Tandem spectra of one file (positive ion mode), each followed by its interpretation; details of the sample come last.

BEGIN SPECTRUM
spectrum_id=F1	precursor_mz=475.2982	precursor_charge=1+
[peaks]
(57.0704 | 260) = C4H9+
(90.9765 | 65)
(97.0452 | 23)
(98.9843 | 319) = H4O4P+
(213.9577 | 28)
(235.8949 | 28)
(251.0469 | 796) = C12H12O4P+
(253.0920 | 31)
(307.1093 | 733) = C16H20O4P+
(363.1723 | 999) = C20H28O4P+
(364.1751 | 155)
(419.2343 | 145) = C24H36O4P+
END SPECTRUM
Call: [M+H]+ of C28H43O4P; best candidate, uncertain: bis(2,4-ditert-butylphenyl) hydrogen phosphate, CC(C)(C)c1ccc(OP(=O)(O)Oc2ccc(C(C)(C)C)cc2C(C)(C)C)c(C(C)(C)C)c1. Likely class: Organic phosphoric acids and derivatives. Elutes at 458 s.
Structure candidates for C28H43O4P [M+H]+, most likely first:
  bis(2,4-ditert-butylphenyl) hydrogen phosphate, CC(C)(C)c1ccc(OP(=O)(O)Oc2ccc(C(C)(C)C)cc2C(C)(C)C)c(C(C)(C)C)c1 (0.57)
  none of these (0.43)

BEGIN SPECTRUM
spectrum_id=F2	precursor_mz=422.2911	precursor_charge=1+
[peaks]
(57.0705 | 109) = C4H9+
(71.0858 | 184) = C5H11+
(73.0288 | 24)
(83.0857 | 26)
(85.1015 | 68) = C6H13+
(89.0600 | 21)
(90.0386 | 17)
(90.9770 | 37)
(99.0804 | 20)
(109.1014 | 291) = C8H13+
(113.0962 | 166) = C7H13O+
(126.0066 | 15)
(127.1118 | 999) = C8H15O+
(136.0425 | 64)
(149.0235 | 308) = C8H5O3+
(277.7040 | 17)
(353.2668 | 24)
(404.2750 | 87)
END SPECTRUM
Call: Best ion formula, uncertain: C24H40NO5+. Elutes at 459 s.

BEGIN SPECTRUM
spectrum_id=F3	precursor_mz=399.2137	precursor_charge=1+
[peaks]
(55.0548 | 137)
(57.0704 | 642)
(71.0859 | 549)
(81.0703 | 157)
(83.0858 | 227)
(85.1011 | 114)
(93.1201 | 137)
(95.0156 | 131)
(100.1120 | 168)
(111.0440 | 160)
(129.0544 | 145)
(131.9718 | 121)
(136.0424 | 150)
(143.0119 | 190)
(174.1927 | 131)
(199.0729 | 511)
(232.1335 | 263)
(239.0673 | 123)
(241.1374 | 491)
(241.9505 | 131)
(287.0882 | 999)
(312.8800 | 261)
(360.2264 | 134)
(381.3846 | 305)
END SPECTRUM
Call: Fragments with one fitting formula: 100.1120 C6H14N+, 85.1011 C6H13+, 83.0858 C6H11+, 81.0703 C6H9+, 71.0859 C5H11+, 57.0704 C4H9+, 55.0548 C4H7+. Formula: undetermined. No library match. Elutes at 460 s.

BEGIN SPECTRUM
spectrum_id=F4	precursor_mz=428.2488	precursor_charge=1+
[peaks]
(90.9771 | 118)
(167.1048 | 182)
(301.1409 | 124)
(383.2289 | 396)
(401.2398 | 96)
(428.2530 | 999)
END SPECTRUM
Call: Mass differences fit HCN to 401.2398, CH3NO to 383.2289. Formula: undetermined. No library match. Elutes at 460 s.

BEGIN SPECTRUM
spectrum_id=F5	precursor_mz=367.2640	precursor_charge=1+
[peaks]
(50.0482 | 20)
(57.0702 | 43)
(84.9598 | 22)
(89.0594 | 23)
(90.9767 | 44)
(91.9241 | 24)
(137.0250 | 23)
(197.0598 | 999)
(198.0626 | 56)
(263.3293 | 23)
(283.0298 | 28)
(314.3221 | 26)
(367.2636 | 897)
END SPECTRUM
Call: Formula candidates: C25H35O2+ (47% of fragment height). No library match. Elutes at 461 s.

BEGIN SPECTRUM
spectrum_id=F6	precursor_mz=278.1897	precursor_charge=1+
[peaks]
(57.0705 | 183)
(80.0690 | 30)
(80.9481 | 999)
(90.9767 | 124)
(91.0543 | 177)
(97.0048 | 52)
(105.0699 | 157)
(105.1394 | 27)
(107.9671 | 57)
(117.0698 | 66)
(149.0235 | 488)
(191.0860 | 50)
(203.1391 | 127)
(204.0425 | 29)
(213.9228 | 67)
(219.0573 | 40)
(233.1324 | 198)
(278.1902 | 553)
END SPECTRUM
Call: Composition C20H24N+; not identified further. Some main peaks are unassigned, so the spectrum may be mixed. Elutes at 463 s.

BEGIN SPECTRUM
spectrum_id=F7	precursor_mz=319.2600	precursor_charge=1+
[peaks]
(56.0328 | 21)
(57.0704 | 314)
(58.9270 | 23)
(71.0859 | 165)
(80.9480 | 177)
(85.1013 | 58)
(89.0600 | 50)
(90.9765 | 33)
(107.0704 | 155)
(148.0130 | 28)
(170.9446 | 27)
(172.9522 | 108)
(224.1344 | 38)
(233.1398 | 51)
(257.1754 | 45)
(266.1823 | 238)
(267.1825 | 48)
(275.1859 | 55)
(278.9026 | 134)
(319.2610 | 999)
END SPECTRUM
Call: Best ion formula, uncertain: C19H36NaO2+. This ion alone may not settle the call. Elutes at 464 s.

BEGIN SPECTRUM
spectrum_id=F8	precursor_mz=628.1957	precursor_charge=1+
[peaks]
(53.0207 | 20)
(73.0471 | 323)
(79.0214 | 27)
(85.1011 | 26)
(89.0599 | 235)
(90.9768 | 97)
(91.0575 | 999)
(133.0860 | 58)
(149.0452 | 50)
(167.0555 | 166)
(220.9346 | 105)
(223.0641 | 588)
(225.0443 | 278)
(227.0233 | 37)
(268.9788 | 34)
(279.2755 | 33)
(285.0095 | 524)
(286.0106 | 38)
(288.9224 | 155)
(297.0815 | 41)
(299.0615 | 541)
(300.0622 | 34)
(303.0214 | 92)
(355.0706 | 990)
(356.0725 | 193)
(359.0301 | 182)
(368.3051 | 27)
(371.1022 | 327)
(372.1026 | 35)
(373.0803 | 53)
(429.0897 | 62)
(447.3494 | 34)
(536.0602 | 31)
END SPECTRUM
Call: Reads as siloxane background ion. Elutes at 465 s.

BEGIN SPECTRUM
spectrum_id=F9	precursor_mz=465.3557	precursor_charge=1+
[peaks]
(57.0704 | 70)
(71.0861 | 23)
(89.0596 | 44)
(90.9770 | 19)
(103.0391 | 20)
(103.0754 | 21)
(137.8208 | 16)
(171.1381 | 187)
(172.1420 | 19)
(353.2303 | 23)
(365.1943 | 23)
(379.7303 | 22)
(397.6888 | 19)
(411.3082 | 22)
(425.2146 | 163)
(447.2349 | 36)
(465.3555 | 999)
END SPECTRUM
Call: Fragments with one fitting formula: 103.0391 C4H7O3+, 89.0596 C4H9O2+, 71.0861 C5H11+, 57.0704 C4H9+. Commonly read as 89.0596 (polyethylene glycol unit), though other structures fit. Formula: undetermined. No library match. Elutes at 467 s.

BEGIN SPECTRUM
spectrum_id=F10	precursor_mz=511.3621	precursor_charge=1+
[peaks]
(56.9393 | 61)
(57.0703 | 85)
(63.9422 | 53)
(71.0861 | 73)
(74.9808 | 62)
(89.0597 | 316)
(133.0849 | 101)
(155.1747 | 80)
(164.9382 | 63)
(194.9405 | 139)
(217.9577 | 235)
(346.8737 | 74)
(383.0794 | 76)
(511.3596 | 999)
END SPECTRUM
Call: Fragments with one fitting formula: 89.0597 C4H9O2+, 71.0861 C5H11+, 57.0703 C4H9+. Commonly read as 89.0597 (polyethylene glycol unit), though other structures fit. Formula: undetermined. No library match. Elutes at 468 s.

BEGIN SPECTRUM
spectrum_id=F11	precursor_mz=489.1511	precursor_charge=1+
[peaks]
(57.0705 | 29)
(69.0704 | 41) = C5H9+
(89.0598 | 50)
(90.9767 | 40)
(93.1136 | 38)
(95.0494 | 39)
(105.0336 | 999)
(123.0242 | 566)
(153.0033 | 54)
(155.0192 | 45)
(171.0142 | 505)
(172.0141 | 62)
(173.0116 | 48)
(221.1029 | 40)
(222.8363 | 36)
(239.1119 | 306)
(240.1143 | 55)
(372.1435 | 41)
(393.1101 | 71)
(397.0594 | 42)
(411.1020 | 268)
(489.1505 | 581) = precursor
END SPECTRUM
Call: Best ion formula, uncertain: C32H22FO4+. Elutes at 469 s.

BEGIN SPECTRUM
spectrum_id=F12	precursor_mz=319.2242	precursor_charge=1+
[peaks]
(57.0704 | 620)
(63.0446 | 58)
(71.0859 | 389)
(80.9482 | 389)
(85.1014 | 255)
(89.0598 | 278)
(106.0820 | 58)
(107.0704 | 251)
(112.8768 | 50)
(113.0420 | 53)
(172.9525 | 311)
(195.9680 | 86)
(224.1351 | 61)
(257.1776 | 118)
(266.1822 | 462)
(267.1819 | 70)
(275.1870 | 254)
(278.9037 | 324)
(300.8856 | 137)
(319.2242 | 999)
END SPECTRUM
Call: Fragments with one fitting formula: 107.0704 C4H11O3+, 89.0598 C4H9O2+, 85.1014 C6H13+, 71.0859 C5H11+, 63.0446 C2H7O2+, 57.0704 C4H9+. Commonly read as 89.0598 (polyethylene glycol unit), though other structures fit. Formula: undetermined. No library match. Elutes at 472 s.

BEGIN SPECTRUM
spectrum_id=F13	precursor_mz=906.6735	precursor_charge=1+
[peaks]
(57.0705 | 215) = C4H9+
(69.0705 | 40)
(71.0859 | 155) = C5H11+
(73.0652 | 62) = C4H9O+
(85.1014 | 153) = C6H13+
(87.0441 | 60) = C4H7O2+
(89.0598 | 999) = C4H9O2+
(90.0630 | 43)
(97.1013 | 41) = C7H13+
(117.0910 | 61) = C6H13O2+
(133.0859 | 353) = C6H13O3+
(177.1126 | 159) = C8H17O4+
(244.1434 | 38)
END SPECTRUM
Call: Likely formula C45H92O16 ([M+NH4]+, ion C45H96NO16+). Elutes at 474 s.
Structure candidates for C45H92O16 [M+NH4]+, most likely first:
  CCCCCCCCCCCCCCCOCCOCCOCCOCCOCCOCCOCCOCCOCCOCCOCCOCCOCCOCCOCCO (0.48)
  none of these (0.52)

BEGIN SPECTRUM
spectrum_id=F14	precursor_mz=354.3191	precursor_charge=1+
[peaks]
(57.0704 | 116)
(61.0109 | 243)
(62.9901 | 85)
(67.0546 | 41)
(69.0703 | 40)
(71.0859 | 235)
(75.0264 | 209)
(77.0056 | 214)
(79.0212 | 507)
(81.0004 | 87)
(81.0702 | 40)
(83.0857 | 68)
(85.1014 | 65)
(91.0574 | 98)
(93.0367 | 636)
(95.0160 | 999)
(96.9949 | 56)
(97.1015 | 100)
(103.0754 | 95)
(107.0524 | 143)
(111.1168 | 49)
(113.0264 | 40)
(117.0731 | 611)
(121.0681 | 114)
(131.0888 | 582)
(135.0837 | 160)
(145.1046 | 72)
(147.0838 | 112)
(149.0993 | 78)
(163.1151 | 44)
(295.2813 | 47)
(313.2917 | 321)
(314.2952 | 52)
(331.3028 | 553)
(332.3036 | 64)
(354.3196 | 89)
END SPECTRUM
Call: Fragments with one fitting formula: 97.1015 C7H13+, 85.1014 C6H13+, 83.0857 C6H11+, 71.0859 C5H11+, 57.0704 C4H9+. Formula: undetermined. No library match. Elutes at 475 s.

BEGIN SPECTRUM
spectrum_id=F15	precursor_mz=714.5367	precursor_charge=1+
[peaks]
(57.0703 | 17)
(71.0859 | 11)
(87.0440 | 15)
(89.0599 | 253) = C4H9O2+
(133.0857 | 134) = C6H13O3+
(177.1129 | 39)
(283.2629 | 999) = C18H35O2+
(284.2667 | 69)
(325.7810 | 12)
END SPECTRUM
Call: [M+NH4]+ of C36H72O12; a weak lead is CCCCCCCCCCCCCCCC(=O)OCCOCCOCCOCCOCCOCCOCCOCCOCCOCCO or something close to it. Likely class: Fatty Acyls. Elutes at 478 s.
Structure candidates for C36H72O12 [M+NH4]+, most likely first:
  CCCCCCCCCCCCCCCC(=O)OCCOCCOCCOCCOCCOCCOCCOCCOCCOCCO (0.43)
  none of these (0.57)

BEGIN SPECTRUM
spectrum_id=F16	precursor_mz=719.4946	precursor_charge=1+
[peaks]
(72.0390 | 46)
(83.0647 | 49)
(89.0598 | 294) = C4H9O2+
(133.0859 | 176) = C6H13O3+
(149.1292 | 51)
(306.2960 | 47)
(509.6126 | 59)
(719.4946 | 999) = precursor
END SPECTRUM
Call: [M+Na]+ of C36H72O12; a weak lead is CCCCCCCCCCCCCCCC(=O)OCCOCCOCCOCCOCCOCCOCCOCCOCCOCCO or something close to it. This ion alone may not settle the call. Elutes at 479 s.

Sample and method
MS platform: Q Exactive
Study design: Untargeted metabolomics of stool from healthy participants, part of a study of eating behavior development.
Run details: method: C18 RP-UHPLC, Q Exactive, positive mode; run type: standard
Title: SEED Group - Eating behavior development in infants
